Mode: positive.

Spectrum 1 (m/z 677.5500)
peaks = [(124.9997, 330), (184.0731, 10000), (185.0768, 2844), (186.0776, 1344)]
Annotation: Reads as inorganic or metal-containing ion. A better scan would help confirm this. Eluted at 961 s.

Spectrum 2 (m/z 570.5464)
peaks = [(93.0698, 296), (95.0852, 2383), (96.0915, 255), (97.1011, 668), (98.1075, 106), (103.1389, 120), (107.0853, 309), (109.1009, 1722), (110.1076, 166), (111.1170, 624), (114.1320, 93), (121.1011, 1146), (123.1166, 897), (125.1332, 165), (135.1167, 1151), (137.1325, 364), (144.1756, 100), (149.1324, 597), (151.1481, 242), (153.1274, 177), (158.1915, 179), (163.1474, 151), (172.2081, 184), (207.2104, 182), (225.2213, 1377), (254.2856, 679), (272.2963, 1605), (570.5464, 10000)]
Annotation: By mass alone: 163.1474 C12H19+, 153.1274 C10H17O+, 151.1481 C11H19+, 149.1324 C11H17+, 137.1325 C10H17+, 135.1167 C10H15+, 123.1166 C9H15+, 121.1011 C9H13+, 111.1170 C8H15+, 109.1009 C8H13+, 107.0853 C8H11+, 97.1011 C7H13+, 95.0852 C7H11+, 93.0698 C7H9+. No confident formula. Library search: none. Eluted at 979 s.

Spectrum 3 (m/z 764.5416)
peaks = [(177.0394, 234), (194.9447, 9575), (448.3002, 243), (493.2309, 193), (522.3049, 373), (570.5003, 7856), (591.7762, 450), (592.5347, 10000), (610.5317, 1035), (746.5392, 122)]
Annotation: Best ion formula, uncertain: C40H79NO10P+. A better scan would help confirm this. Eluted at 976 s.
Fragment ions: 610.5317 C37H73NO3P+; 570.5003 C34H69NO3P+

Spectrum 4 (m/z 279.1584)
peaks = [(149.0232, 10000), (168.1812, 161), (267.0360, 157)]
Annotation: C16H23O4+; most likely C16H22O4 as [M+H]+. No structure assigned. Eluted at 983 s.
Fragment ions: 149.0232 C8H5O3+
Candidates for C16H22O4 [M+H]+, with the chance of each: 0.29 Dibutyl phthalate, CCCCOC(=O)c1ccccc1C(=O)OCCCC; 0.08 Diisobutyl phthalate, CC(C)COC(=O)c1ccccc1C(=O)OCC(C)C; 0.06 Octyl hydrogen phthalate, CCCCCCCCOC(=O)c1ccccc1C(=O)O; 0.57 something else

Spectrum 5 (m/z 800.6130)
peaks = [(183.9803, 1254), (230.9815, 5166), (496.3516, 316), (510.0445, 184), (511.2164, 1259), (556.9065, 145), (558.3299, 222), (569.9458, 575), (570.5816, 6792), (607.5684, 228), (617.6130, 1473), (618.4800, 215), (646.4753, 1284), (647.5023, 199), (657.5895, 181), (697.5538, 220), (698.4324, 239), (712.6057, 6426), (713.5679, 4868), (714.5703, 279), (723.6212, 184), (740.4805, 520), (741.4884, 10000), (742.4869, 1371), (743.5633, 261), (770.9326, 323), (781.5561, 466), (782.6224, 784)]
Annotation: Best ion formula, uncertain: C45H87NO8P+. A better scan would help confirm this. Eluted at 968 s.

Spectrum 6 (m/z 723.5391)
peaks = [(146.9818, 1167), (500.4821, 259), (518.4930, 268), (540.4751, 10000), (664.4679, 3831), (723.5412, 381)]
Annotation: Tentatively the lipid SM 34:2;O2 (C39H77N2O6P, [M+Na]+). Eluted at 990 s.
Fragment ions: 723.5412 C39H77N2NaO6P+ (precursor); 664.4679 C36H68NNaO6P+ (C3H9N lost); 146.9818 C2H5NaO4P+

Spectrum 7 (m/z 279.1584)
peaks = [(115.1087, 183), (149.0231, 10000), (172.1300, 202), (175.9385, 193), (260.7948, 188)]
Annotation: C16H23O4+; most likely C16H22O4 as [M+H]+. No structure assigned. Likely class: Benzene and substituted derivatives. Eluted at 973 s.
Fragment ions: 149.0231 C8H5O3+
Candidates for C16H22O4 [M+H]+, with the chance of each: 0.27 Dibutyl phthalate, CCCCOC(=O)c1ccccc1C(=O)OCCCC; 0.08 Diisobutyl phthalate, CC(C)COC(=O)c1ccccc1C(=O)OCC(C)C; 0.07 Octyl hydrogen phthalate, CCCCCCCCOC(=O)c1ccccc1C(=O)O; 0.58 something else

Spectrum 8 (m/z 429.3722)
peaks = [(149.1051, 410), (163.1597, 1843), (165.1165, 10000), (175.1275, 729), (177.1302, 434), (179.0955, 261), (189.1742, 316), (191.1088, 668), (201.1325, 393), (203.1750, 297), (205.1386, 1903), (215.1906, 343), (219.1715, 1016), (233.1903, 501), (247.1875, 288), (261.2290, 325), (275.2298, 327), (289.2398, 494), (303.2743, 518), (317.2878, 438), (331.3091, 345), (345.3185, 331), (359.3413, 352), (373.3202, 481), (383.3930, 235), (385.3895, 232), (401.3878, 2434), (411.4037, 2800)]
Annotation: Composition C29H49O2+; not identified further. A better scan would help confirm this. Some main peaks are unassigned, so the spectrum may be mixed. Eluted at 953 s.

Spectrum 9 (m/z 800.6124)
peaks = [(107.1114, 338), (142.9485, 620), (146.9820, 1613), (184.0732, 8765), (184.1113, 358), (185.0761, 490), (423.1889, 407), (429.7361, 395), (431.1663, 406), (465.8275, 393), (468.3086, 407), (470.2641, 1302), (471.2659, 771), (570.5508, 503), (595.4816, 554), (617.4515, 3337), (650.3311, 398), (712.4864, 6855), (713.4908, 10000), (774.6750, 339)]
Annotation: Best ion formula, uncertain: C45H87NO8P+. A better scan would help confirm this. Some main peaks are unassigned, so the spectrum may be mixed. Eluted at 976 s.

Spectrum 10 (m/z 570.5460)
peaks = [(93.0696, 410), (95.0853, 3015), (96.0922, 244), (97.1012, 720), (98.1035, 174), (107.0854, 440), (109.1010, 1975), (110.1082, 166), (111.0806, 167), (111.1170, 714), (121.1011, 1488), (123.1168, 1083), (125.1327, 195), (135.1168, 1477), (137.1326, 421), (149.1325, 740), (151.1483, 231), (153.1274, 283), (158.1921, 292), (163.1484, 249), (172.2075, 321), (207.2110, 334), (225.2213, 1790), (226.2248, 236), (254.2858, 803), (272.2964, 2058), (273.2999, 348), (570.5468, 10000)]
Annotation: By mass alone: 163.1484 C12H19+, 153.1274 C10H17O+, 151.1483 C11H19+, 149.1325 C11H17+, 137.1326 C10H17+, 135.1168 C10H15+, 125.1327 C9H17+, 123.1168 C9H15+, 121.1011 C9H13+, 111.1170 C8H15+, 111.0806 C7H11O+, 109.1010 C8H13+, 107.0854 C8H11+, 97.1012 C7H13+, 95.0853 C7H11+, 93.0696 C7H9+. No confident formula. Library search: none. Eluted at 972 s.

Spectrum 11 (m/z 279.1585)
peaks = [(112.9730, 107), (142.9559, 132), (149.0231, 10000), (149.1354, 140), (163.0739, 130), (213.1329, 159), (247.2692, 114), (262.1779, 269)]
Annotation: C16H23O4+; most likely C16H22O4 as [M+H]+. No structure assigned. Eluted at 963 s.
Fragment ions: 149.0231 C8H5O3+
Candidates for C16H22O4 [M+H]+, with the chance of each: 0.30 Dibutyl phthalate, CCCCOC(=O)c1ccccc1C(=O)OCCCC; 0.11 Diisobutyl phthalate, CC(C)COC(=O)c1ccccc1C(=O)OCC(C)C; 0.07 MEHP, CCCCC(CC)COC(=O)c1ccccc1C(=O)O; 0.05 Octyl hydrogen phthalate, CCCCCCCCOC(=O)c1ccccc1C(=O)O; 0.47 something else

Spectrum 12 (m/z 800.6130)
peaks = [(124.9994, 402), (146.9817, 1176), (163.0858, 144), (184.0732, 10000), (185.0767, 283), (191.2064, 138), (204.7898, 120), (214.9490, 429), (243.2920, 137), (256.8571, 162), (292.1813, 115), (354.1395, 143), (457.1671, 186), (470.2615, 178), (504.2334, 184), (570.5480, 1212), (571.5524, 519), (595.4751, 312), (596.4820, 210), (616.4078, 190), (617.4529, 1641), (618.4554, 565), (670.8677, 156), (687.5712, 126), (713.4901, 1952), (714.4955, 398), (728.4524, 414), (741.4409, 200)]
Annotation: C45H87NO8P+; most likely C45H86NO8P as [M+H]+. No structure assigned. Likely class: Glycerophospholipids. A better scan would help confirm this. Eluted at 967 s.
Fragment ions: 617.4529 C34H66O7P+; 184.0732 C5H15NO4P+; 124.9994 C2H6O4P+

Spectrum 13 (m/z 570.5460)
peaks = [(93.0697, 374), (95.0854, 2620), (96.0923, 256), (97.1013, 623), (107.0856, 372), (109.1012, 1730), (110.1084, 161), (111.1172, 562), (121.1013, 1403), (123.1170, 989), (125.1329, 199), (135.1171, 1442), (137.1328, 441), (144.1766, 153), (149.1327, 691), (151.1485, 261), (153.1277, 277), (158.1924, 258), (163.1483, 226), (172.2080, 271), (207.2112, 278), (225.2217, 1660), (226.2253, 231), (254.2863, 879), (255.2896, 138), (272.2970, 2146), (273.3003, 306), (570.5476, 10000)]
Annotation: By mass alone: 163.1483 C12H19+, 153.1277 C10H17O+, 151.1485 C11H19+, 149.1327 C11H17+, 137.1328 C10H17+, 135.1171 C10H15+, 125.1329 C9H17+, 123.1170 C9H15+, 121.1013 C9H13+, 111.1172 C8H15+, 109.1012 C8H13+, 107.0856 C8H11+, 97.1013 C7H13+, 95.0854 C7H11+, 93.0697 C7H9+. No confident formula. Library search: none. Eluted at 964 s.

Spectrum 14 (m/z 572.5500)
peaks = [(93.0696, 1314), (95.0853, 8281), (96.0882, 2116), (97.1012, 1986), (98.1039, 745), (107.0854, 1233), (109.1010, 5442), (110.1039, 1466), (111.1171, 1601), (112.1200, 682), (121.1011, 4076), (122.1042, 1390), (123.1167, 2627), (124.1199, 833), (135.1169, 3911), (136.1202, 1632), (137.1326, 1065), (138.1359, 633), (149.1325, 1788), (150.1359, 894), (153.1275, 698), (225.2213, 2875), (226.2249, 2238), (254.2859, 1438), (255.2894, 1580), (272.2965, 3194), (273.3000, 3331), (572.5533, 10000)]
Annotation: By mass alone: 153.1275 C10H17O+, 149.1325 C11H17+, 137.1326 C10H17+, 135.1169 C10H15+, 123.1167 C9H15+, 121.1011 C9H13+, 111.1171 C8H15+, 109.1010 C8H13+, 107.0854 C8H11+, 97.1012 C7H13+, 95.0853 C7H11+, 93.0696 C7H9+. No confident formula. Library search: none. Eluted at 968 s.

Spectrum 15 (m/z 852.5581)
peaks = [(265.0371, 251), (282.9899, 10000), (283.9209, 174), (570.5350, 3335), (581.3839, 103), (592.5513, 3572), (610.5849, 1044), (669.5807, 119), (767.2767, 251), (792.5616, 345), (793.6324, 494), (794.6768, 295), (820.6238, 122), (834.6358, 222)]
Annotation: Best ion formula, uncertain: C48H79NNaO10+. Another ion of the same compound would help confirm this. Eluted at 954 s.

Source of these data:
Organism or sample type: Homo sapiens
MS platform: LTQ Velos ETD
Clinical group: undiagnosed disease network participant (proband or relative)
Material: blood plasma
Method: LC-MS/MS lipidomics, positive mode
Project: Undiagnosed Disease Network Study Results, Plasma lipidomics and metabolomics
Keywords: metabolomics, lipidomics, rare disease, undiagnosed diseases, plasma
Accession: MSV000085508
